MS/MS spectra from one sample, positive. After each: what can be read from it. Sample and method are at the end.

dict(id="F1", precursorMz=282.2215, precursorCharge="1+", ms2=[(134.0963,0.717,"C9H12N+ (loss of C11H16)"),(170.0963,0.065,"C12H12N+ (loss of C8H16)"),(210.1275,0.191,"C15H16N+ (loss of C5H12)"),(211.1352,0.566,"C15H17N+•"),(282.2209,1.000,"precursor")])
Annotation: [M+H]+ of C20H27N; best candidate, uncertain: N-phenyl-4-(2,4,4-trimethylpentan-2-yl)aniline, CC(C)(C)CC(C)(C)c1ccc(Nc2ccccc2)cc1. Confidence 0.55. Observed at 31.0 min.
Structure candidates for C20H27N [M+H]+, most likely first: 55% N-phenyl-4-(2,4,4-trimethylpentan-2-yl)aniline, CC(C)(C)CC(C)(C)c1ccc(Nc2ccccc2)cc1; 10% DBDPA, CC(C)(C)c1ccc(Nc2ccc(C(C)(C)C)cc2)cc1; 6% 4-(2-methylheptan-2-yl)-N-phenylaniline, CCCCCC(C)(C)c1ccc(Nc2ccccc2)cc1; 29% other

dict(id="F2", precursorMz=226.1587, precursorCharge="1+", ms2=[(55.9467,0.071),(55.9480,0.086),(69.9123,0.081),(106.0387,0.068),(134.0961,0.277,"C9H12N+ (loss of C7H8)"),(149.1201,0.083),(158.1253,0.079),(159.1256,0.077),(170.0962,1.000,"C12H12N+ (loss of C4H8)"),(192.9153,0.075),(203.9865,0.085),(204.0718,0.432),(211.1349,0.079),(226.1585,0.392,"precursor")])
Annotation: Ion formula probably C16H20N+. Possibly formed in the source. Confidence 0.75. Observed at 30.7 min.

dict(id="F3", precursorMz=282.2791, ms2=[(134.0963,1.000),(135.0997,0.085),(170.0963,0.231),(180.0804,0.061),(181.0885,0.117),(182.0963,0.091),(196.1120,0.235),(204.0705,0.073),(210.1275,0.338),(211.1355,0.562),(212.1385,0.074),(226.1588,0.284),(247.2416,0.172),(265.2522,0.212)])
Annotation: Ion formula probably C18H36NO+. Observed at 30.9 min.

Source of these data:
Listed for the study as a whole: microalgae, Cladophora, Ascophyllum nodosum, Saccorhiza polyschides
MS platform: LTQ Orbitrap
Study design: Comparative untargeted metabolomics of ethyl acetate extracts from seven seaweeds and many microalgal strains from a culture collection, to explore chemical diversity across algal groups. A second analysis compares strains within genera, including four Dunaliella tertiolecta strains from different environments.
Strain: CCAP 1010-11
Material: microalgal culture extract
Extract: ethyl acetate
Title: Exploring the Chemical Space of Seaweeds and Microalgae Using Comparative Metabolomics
